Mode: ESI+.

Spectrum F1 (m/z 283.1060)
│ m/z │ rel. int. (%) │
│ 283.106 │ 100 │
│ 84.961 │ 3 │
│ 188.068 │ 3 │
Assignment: Ion C14H16N2NaO3+, likely [M+Na]+ of C14H16N2O3; structure open. tR 118 s.

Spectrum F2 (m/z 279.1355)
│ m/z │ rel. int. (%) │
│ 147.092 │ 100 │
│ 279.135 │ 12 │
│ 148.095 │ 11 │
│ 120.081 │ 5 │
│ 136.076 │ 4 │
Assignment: Likely alpha-ribazole, Cc1cc2ncn(C3OC(CO)C(O)C3O)c2cc1C (C14H18N2O4, [M+H]+). tR 134 s.
Peak assignments: 120.081 C8H10N+ | 147.092 C9H11N2+ from *n1cnc2cc(C)c(C)cc21 | 279.135 C14H19N2O4+ precursor
Chance of each structure for C14H18N2O4 [M+H]+: alpha-ribazole, Cc1cc2ncn(C3OC(CO)C(O)C3O)c2cc1C, p=81% | other, p=19%

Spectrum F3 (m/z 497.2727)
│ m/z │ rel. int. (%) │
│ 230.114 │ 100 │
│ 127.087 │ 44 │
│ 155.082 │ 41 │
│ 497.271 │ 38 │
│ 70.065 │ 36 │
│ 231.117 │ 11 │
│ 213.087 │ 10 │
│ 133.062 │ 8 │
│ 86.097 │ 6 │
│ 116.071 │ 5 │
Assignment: Tentatively CCC(C)C(NC(=O)C1CCCN1C(=O)CN)C(=O)N1CCCC1C(=O)NC(CC(N)=O)C(=O)O or a related isomer (C22H36N6O7, [M+H]+). Likely class: Polypeptides. tR 134 s.
Peak assignments: 70.065 C4H8N+ | 86.097 C5H12N+ | 116.071 C5H10NO2+ | 127.087 C6H11N2O+ | 155.082 C7H11N2O2+ | 213.087 C9H13N2O4+ | 230.114 C9H16N3O4+ | 497.271 C22H37N6O7+ precursor
Chance of each structure for C22H36N6O7 [M+H]+: CCC(C)C(NC(=O)C1CCCN1C(=O)CN)C(=O)N1CCCC1C(=O)NC(CC(N)=O)C(=O)O, p=20% | CC(C)CC(NC(=O)C1CCCN1C(=O)CN)C(=O)N1CCCC1C(=O)NC(CC(N)=O)C(=O)O (in silico), p=6% | other, p=74%

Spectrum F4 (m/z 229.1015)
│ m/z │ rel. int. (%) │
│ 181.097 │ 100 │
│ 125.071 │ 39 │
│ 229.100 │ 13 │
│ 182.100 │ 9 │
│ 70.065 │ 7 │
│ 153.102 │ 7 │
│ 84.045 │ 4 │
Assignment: Tentatively cyclo(methionylpropyl), CSCCC1NC(=O)C2CCCN2C1=O or a related isomer (C10H16N2O2S, [M+H]+). tR 145 s.
Peak assignments: 70.065 C4H8N+ | 84.045 C4H6NO+ | 125.071 C6H9N2O+ | 153.102 C8H13N2O+ (loss of C2H4OS) | 181.097 C9H13N2O2+ (loss of CH4S) | 229.100 C10H17N2O2S+ precursor
Chance of each structure for C10H16N2O2S [M+H]+: cyclo(methionylpropyl), CSCCC1NC(=O)C2CCCN2C1=O, p=60% | other, p=40%

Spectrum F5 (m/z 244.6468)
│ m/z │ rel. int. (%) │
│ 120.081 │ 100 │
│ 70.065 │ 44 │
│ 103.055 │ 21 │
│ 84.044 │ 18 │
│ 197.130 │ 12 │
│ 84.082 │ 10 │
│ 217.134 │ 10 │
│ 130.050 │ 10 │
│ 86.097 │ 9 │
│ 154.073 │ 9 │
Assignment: Unknown. tR 149 s.

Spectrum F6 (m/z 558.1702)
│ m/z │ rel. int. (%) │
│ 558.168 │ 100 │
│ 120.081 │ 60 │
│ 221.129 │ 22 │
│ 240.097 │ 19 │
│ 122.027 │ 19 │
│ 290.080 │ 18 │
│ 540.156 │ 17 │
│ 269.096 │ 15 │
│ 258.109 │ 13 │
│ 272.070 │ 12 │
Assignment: Ion C22H32N5O8S2+, likely [M+H]+ of C22H31N5O8S2; structure open. tR 155 s.
Peak assignments: 120.081 C8H10N+ | 122.027 C3H8NO2S+ | 221.129 C12H17N2O2+ | 558.168 C22H32N5O8S2+ precursor
Chance of each structure for C22H31N5O8S2 [M+H]+: CC(O)C1NC(=O)C(CO)NC(=O)C(N)CSSCC(C(=O)O)NC(=O)C(Cc2ccccc2)NC1=O (in silico), p=10% | other, p=90%

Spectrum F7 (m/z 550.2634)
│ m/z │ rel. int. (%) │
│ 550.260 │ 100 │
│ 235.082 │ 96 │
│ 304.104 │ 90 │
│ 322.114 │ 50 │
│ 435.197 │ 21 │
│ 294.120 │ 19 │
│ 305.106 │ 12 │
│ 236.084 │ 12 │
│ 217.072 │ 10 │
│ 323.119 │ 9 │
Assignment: Ion C24H36N7O8+, likely [M+H]+ of C24H35N7O8; structure open. tR 158 s.
Peak assignments: 217.072 C10H9N4O2+ | 322.114 C13H16N5O5+ | 550.260 C24H36N7O8+ precursor

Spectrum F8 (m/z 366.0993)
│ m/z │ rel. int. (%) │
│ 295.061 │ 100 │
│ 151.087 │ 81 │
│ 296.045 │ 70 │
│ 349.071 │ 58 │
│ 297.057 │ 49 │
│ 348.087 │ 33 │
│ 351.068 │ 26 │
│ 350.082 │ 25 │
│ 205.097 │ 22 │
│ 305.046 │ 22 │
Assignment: Tentative composition C14H22Cl2N3O4+. tR 159 s.
Peak assignments: 151.087 C8H11N2O+ | 205.097 C11H13N2O2+ | 295.061 C11H17Cl2N2O3+ (loss of C3H5NO) | 296.045 C11H16Cl2NO4+ (loss of C3H6N2) | 305.046 C12H15Cl2N2O3+ (loss of C2H7NO) | 348.087 C14H20Cl2N3O3+ (loss of H2O) | 349.071 C14H19Cl2N2O4+ (loss of NH3)

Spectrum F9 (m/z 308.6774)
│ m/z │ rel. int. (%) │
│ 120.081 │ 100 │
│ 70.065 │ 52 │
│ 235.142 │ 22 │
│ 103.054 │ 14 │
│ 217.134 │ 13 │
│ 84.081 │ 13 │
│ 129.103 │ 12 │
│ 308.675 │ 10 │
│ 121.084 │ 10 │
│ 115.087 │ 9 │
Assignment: Low-mass fragments fit 84.081 C5H10N+, 70.065 C4H8N+. tR 159 s.

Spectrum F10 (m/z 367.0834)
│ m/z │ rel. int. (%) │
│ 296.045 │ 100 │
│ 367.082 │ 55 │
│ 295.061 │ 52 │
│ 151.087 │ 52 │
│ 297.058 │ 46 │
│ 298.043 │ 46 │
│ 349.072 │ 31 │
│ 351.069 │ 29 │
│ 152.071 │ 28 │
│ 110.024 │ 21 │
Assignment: Ion C14H21Cl2N2O5+, likely [M+H]+ of C14H20Cl2N2O5; structure open. This scan alone may not settle the call. tR 163 s.
Peak assignments: 110.024 C5H4NO2+ | 151.087 C8H11N2O+ | 152.071 C8H10NO2+ | 295.061 C11H17Cl2N2O3+ (loss of C3H4O2) | 296.045 C11H16Cl2NO4+ (loss of C3H5NO) | 349.072 C14H19Cl2N2O4+ (loss of H2O) | 367.082 C14H21Cl2N2O5+ precursor
Chance of each structure for C14H20Cl2N2O5 [M+H]+: CC(N)C(=O)NC1C2CC(O)CC(O)=C2C(=O)OC1(C)C(Cl)Cl, p=38% | CC(N)C(=O)NC1C2C(=C(O)CCC2O)C(=O)OC1(C)C(Cl)Cl, p=14% | other, p=48%

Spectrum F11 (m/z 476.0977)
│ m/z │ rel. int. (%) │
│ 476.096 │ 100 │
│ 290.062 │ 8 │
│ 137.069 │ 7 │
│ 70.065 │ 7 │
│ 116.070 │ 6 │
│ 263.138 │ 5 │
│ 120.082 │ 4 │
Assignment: Ion C17H25Cl2N3NaO7+, likely [M+Na]+ of C17H25Cl2N3O7; structure open. Another ion of the same compound would help confirm this. tR 164 s.
Peak assignments: 70.065 C4H8N+ | 116.070 C5H10NO2+ | 120.082 C8H10N+ | 137.069 C5H10N2NaO+ | 263.138 C12H20N2NaO3+ | 476.096 C17H25Cl2N3NaO7+ precursor

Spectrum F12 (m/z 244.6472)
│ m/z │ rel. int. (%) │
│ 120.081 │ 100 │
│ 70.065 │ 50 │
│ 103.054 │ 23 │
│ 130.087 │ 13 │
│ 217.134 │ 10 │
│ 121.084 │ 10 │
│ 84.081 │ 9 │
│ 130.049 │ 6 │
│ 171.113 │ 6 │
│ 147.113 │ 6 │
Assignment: No annotation. tR 180 s.

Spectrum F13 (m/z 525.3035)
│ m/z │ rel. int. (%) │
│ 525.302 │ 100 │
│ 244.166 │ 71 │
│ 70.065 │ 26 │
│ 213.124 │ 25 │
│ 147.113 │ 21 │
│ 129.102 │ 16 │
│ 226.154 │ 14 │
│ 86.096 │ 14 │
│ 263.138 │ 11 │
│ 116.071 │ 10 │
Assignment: Tentative composition C24H41N6O7+. tR 180 s.
Peak assignments: 70.065 C4H8N+ | 86.096 C5H12N+ | 116.071 C5H10NO2+ | 129.102 C6H13N2O+ | 147.113 C6H15N2O2+ | 213.124 C10H17N2O3+ | 226.154 C9H18N6O+• | 244.166 C11H22N3O3+ | 263.138 C12H17N5O2+• | 525.302 C24H41N6O7+ precursor

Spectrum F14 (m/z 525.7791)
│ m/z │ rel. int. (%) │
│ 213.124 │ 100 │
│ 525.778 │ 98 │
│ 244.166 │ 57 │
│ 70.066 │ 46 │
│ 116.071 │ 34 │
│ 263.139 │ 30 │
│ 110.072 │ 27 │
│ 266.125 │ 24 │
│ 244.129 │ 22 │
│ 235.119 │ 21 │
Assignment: Low-mass fragments fit 116.071 C5H10NO2+, 110.072 C5H8N3+, 70.066 C4H8N+. tR 195 s.

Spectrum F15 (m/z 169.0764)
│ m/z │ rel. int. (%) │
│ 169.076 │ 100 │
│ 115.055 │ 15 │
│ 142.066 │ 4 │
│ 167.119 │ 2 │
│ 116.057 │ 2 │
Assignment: [M+H]+ of C11H8N2; best candidate, uncertain: Norharman, c1ccc2c(c1)[nH]c1cnccc12. tR 197 s.
Peak assignments: 115.055 C9H7+ (loss of C2H2N2) | 142.066 C10H8N+ (loss of HCN) | 169.076 C11H9N2+ precursor
Chance of each structure for C11H8N2 [M+H]+: Norharman, c1ccc2c(c1)[nH]c1cnccc12, p=55% | 5-Carboline, c1ccc2c(c1)[nH]c1ccncc12, p=4% | other, p=41%

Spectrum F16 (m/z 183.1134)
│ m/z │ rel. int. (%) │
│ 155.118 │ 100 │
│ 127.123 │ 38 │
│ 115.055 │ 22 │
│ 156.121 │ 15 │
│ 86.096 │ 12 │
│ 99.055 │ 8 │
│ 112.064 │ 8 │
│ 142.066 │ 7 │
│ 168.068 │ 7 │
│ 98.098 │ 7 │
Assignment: Ion C9H15N2O2+, likely [M+H]+ of C9H14N2O2; structure open. tR 203 s.
Peak assignments: 86.096 C5H12N+ (loss of C4H3NO2) | 98.098 C6H12N+ (loss of C3H3NO2) | 99.055 C4H7N2O+ (loss of C5H8O) | 127.123 C7H15N2+ (loss of C2O2) | 155.118 C8H15N2O+ (loss of CO)
Chance of each structure for C9H14N2O2 [M+H]+: Cyclo(dehydroala-Leu), C=C1NC(=O)C(CC(C)C)NC1=O, p=25% | Brevibactin B, CC=C1NC(=O)C(C(C)C)NC1=O, p=4% | other, p=71%

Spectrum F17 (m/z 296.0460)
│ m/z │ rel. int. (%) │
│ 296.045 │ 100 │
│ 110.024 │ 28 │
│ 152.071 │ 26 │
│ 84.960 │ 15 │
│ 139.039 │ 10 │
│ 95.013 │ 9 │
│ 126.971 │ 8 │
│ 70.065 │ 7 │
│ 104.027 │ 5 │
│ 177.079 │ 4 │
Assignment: Tentative composition C18H6N3O2+. May be an in-source fragment. tR 208 s.

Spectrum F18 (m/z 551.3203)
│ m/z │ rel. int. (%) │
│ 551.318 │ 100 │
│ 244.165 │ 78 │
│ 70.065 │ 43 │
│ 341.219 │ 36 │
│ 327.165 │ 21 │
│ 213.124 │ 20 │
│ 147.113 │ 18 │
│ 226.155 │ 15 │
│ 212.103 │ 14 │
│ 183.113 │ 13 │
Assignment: Ion C26H43N6O7+, likely [M+H]+ of C26H42N6O7; structure open. Likely class: Polypeptides. tR 208 s.
Peak assignments: 70.065 C4H8N+ | 147.113 C6H15N2O2+ | 183.113 C9H15N2O2+ | 212.103 C9H14N3O3+ | 213.124 C10H17N2O3+ | 226.155 C11H20N3O2+ | 244.165 C11H22N3O3+ | 341.219 C16H29N4O4+ | 551.318 C26H43N6O7+ precursor

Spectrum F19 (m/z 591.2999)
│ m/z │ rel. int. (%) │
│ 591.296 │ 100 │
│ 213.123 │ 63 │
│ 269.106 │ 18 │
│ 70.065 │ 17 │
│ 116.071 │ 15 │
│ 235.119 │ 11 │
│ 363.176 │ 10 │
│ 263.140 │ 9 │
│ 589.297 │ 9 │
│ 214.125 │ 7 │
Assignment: Low-mass fragments fit 116.071 C5H10NO2+, 70.065 C4H8N+. tR 210 s.

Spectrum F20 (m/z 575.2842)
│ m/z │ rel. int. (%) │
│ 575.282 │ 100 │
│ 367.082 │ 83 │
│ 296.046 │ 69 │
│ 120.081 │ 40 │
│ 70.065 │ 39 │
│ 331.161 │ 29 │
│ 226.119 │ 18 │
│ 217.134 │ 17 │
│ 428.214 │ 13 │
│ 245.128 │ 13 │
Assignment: Composition C27H39N6O8+; not identified further. Likely class: Polypeptides. tR 211 s.
Peak assignments: 70.065 C4H8N+ | 120.081 C8H10N+ | 217.134 C13H17N2O+ | 226.119 C10H16N3O3+ | 245.128 C14H17N2O2+ | 331.161 C13H23N4O6+ | 428.214 C18H30N5O7+ | 575.282 C27H39N6O8+ precursor

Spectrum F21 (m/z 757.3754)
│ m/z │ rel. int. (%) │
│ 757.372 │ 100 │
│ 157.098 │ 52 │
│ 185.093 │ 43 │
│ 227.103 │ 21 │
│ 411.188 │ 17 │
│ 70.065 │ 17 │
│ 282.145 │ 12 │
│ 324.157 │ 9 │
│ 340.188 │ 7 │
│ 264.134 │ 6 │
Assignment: Ion C32H53N8O13+, likely [M+H]+ of C32H52N8O13; structure open. tR 215 s.
Peak assignments: 70.065 C4H8N+ | 157.098 C7H13N2O2+ | 185.093 C8H13N2O3+ | 227.103 C10H15N2O4+ | 264.134 C13H18N3O3+ | 282.145 C13H20N3O4+ | 757.372 C32H53N8O13+ precursor

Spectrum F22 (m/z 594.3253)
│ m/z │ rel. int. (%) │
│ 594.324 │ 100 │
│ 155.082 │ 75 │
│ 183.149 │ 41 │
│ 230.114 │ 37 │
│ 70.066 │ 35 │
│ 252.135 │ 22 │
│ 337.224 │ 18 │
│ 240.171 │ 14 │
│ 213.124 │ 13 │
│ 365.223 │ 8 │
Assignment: Tentatively CCC(C)C(NC(=O)C1CCCN1C(=O)CNC(=O)C1CCCN1)C(=O)N1CCCC1C(=O)NC(CC(N)=O)C(=O)O or a related isomer (C27H43N7O8, [M+H]+). tR 221 s.
Peak assignments: 70.066 C4H8N+ | 155.082 C7H11N2O2+ | 183.149 C10H19N2O+ | 213.124 C10H17N2O3+ | 230.114 C9H16N3O4+ | 240.171 C12H22N3O2+ | 252.135 C12H18N3O3+ | 337.224 C17H29N4O3+ | 365.223 C23H29N2O2+ | 594.324 C27H44N7O8+ precursor
Chance of each structure for C27H43N7O8 [M+H]+: CCC(C)C(NC(=O)C1CCCN1C(=O)CNC(=O)C1CCCN1)C(=O)N1CCCC1C(=O)NC(CC(N)=O)C(=O)O, p=66% | CC(C)CC(NC(=O)C1CCCN1C(=O)CNC(=O)C1CCCN1)C(=O)N1CCCC1C(=O)NC(CC(N)=O)C(=O)O (in silico), p=4% | other, p=30%

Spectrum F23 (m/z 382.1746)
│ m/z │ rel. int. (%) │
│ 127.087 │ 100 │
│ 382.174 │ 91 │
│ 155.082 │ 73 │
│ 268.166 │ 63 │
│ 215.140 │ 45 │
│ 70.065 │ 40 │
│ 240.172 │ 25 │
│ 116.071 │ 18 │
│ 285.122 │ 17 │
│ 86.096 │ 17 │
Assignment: Ion C19H25N3NaO4+, likely [M+Na]+ of C19H25N3O4; structure open. This scan alone may not settle the call. tR 221 s.
Peak assignments: 70.065 C4H8N+ | 86.096 C5H12N+ | 116.071 C5H10NO2+ | 127.087 C6H11N2O+ | 155.082 C7H11N2O2+ | 215.140 C10H19N2O3+ | 240.172 C15H23NNa+ | 268.166 C13H22N3O3+ | 285.122 C14H18N2NaO3+ (loss of C5H7NO) | 382.174 C19H25N3NaO4+ precursor
Chance of each structure for C19H25N3O4 [M+Na]+: Phe-Pro-Pro, NC(Cc1ccccc1)C(=O)N1CCCC1C(=O)N1CCCC1C(=O)O, p=16% | Pro-Phe-Pro, O=C(NC(Cc1ccccc1)C(=O)N1CCCC1C(=O)O)C1CCCN1, p=9% | Pro-Pro-Phe, O=C(O)C(Cc1ccccc1)NC(=O)C1CCCN1C(=O)C1CCCN1, p=6% | other, p=69%

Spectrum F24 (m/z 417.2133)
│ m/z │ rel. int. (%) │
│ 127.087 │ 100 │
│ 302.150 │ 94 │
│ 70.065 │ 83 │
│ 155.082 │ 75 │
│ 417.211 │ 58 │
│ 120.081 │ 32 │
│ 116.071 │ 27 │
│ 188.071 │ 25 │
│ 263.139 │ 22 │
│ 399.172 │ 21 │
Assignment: Low-mass fragments fit 155.082 C7H11N2O2+, 127.087 C6H11N2O+, 120.081 C8H10N+, 116.071 C5H10NO2+, 70.065 C4H8N+. tR 223 s.

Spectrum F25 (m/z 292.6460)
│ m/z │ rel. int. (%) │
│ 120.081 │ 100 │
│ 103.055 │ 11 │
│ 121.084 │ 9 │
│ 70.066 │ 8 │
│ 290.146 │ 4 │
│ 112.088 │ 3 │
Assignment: Low-mass fragments fit 70.066 C4H8N+. tR 225 s.

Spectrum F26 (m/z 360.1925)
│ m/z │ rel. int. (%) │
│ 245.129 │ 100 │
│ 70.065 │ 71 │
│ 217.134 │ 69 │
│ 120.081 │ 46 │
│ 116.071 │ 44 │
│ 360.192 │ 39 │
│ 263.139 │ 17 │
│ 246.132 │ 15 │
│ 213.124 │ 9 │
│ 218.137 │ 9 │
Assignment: Likely Phe-Pro-Pro, NC(Cc1ccccc1)C(=O)N1CCCC1C(=O)N1CCCC1C(=O)O or a close isomer (C19H25N3O4, [M+H]+). tR 226 s.
Peak assignments: 70.065 C4H8N+ | 116.071 C5H10NO2+ | 120.081 C8H10N+ | 213.124 C10H17N2O3+ | 217.134 C13H17N2O+ | 245.129 C14H17N2O2+ | 263.139 C14H19N2O3+ (loss of C5H7NO) | 360.192 C19H26N3O4+ precursor
Chance of each structure for C19H25N3O4 [M+H]+: Phe-Pro-Pro, NC(Cc1ccccc1)C(=O)N1CCCC1C(=O)N1CCCC1C(=O)O, p=75% | other, p=25%

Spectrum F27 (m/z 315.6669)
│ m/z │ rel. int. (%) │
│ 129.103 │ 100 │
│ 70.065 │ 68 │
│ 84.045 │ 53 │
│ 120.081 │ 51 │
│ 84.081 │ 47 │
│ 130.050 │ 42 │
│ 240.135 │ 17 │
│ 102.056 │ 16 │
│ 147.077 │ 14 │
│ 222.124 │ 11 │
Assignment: Low-mass fragments fit 102.056 C4H8NO2+, 84.081 C5H10N+, 84.045 C4H6NO+, 70.065 C4H8N+. tR 226 s.

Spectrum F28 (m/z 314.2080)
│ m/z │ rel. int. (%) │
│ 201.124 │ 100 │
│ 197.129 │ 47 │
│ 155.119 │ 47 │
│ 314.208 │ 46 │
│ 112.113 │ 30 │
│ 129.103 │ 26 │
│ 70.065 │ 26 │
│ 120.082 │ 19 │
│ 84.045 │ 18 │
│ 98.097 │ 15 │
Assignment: Ion C15H28N3O4+, likely [M+H]+ of C15H27N3O4; structure open. tR 230 s.
Peak assignments: 70.065 C4H8N+ | 84.045 C4H6NO+ | 98.097 C6H12N+ | 112.113 C7H14N+ | 120.082 C8H10N+ | 129.103 C6H13N2O+ | 155.119 C8H15N2O+ | 197.129 C10H17N2O2+ | 201.124 C9H17N2O3+ | 314.208 C15H28N3O4+ precursor

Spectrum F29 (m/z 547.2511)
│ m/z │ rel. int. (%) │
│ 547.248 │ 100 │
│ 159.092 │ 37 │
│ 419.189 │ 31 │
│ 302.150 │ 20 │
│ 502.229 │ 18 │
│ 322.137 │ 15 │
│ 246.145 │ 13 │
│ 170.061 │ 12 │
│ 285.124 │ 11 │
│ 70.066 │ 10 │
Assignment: Mass differences fit CH3NO to 502.229. Low-mass fragments fit 159.092 C10H11N2+, 70.066 C4H8N+. tR 232 s.

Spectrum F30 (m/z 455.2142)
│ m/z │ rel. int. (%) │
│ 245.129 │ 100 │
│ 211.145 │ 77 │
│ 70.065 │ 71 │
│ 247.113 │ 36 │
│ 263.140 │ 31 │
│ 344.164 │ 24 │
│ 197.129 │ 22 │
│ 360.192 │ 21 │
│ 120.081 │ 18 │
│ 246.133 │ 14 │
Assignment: Ion C20H31N4O8+, likely [M+H]+ of C20H30N4O8; structure open. This scan alone may not settle the call. tR 234 s.
Peak assignments: 70.065 C4H8N+ | 120.081 C8H10N+ | 197.129 C10H17N2O2+ | 211.145 C11H19N2O2+ | 245.129 C14H17N2O2+ | 247.113 C18H15O+ | 263.140 C14H19N2O3+ | 360.192 C19H26N3O4+ (loss of CH5NO4)

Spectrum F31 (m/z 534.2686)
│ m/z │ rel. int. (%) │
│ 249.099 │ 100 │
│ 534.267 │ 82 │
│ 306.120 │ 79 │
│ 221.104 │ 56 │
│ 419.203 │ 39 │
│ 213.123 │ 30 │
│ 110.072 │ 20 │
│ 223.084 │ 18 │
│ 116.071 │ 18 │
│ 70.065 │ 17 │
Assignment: Ion C24H36N7O7+, likely [M+H]+ of C24H35N7O7; structure open. tR 235 s.
Peak assignments: 70.065 C4H8N+ | 110.072 C5H8N3+ | 116.071 C5H10NO2+ | 213.123 C10H17N2O3+ | 221.104 C10H13N4O2+ | 223.084 C9H11N4O3+ | 249.099 C11H13N4O3+ | 306.120 C13H16N5O4+ | 419.203 C19H27N6O5+ | 534.267 C24H36N7O7+ precursor
Chance of each structure for C24H35N7O7 [M+H]+: CC(C)CC(NC(=O)CNC(=O)C(Cc1cnc[nH]1)NC(=O)C1CCC(=O)N1)C(=O)N1CCCC1C(=O)O (in silico), p=8% | CCC(C)C(NC(=O)CNC(=O)C(Cc1cnc[nH]1)NC(=O)C1CCC(=O)N1)C(=O)N1CCCC1C(=O)O (in silico), p=5% | other, p=87%

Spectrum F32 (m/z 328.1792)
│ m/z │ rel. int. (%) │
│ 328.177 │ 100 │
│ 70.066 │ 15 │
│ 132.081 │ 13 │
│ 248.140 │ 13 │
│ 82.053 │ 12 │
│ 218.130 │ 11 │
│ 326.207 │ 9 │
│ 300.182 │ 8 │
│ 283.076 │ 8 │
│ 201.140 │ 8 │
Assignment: Low-mass fragments fit 132.081 C9H10N+, 70.066 C4H8N+. tR 236 s.

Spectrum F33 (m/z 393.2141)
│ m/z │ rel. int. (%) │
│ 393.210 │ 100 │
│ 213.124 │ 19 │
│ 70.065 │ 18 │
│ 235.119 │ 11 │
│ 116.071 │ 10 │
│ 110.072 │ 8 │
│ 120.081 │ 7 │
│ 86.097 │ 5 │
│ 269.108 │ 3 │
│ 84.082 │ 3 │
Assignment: Tentative formulas, best first: C19H29N4O5+ (score 0.74, explains 87%). If right, neutral C19H28N4O5, [M+H]+. Assuming C19H29N4O5+: fragment formulas: 235.119 C11H15N4O2+, 213.124 C10H17N2O3+, 120.081 C8H10N+, 116.071 C5H10NO2+, 110.072 C5H8N3+, 86.097 C5H12N+, 84.082 C5H10N+, 70.065 C4H8N+. tR 238 s.

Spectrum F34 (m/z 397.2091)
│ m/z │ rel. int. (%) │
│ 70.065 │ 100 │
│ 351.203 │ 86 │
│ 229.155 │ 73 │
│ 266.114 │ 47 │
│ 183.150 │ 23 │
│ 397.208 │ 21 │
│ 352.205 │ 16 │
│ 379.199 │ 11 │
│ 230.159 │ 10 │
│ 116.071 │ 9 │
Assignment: Ion C18H29N4O6+, likely [M+H]+ of C18H28N4O6; structure open. Likely class: Polypeptides. tR 240 s.
Peak assignments: 70.065 C4H8N+ | 116.071 C5H10NO2+ | 183.150 C10H19N2O+ | 229.155 C11H21N2O3+ | 266.114 C12H16N3O4+ | 351.203 C17H27N4O4+ (loss of CH2O2) | 379.199 C18H27N4O5+ (loss of H2O) | 397.208 C18H29N4O6+ precursor
Chance of each structure for C18H28N4O6 [M+H]+: CCC(C)C(NC(=O)C1CCCN1C(=O)CNC(=O)C1CCC(=O)N1)C(=O)O (in silico), p=11% | CC(C)CC(NC(=O)C1CCCN1C(=O)CNC(=O)C1CCC(=O)N1)C(=O)O (in silico), p=3% | other, p=86%

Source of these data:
Sample origin: Burkholderia
Acquired on: impact
Sample metadata: extract: solid-phase extraction; medium: LB; strain: Burkholderia multivorans CF-1; time: 24 h
Dataset: Burkholderia trimethoprim LB
Accession: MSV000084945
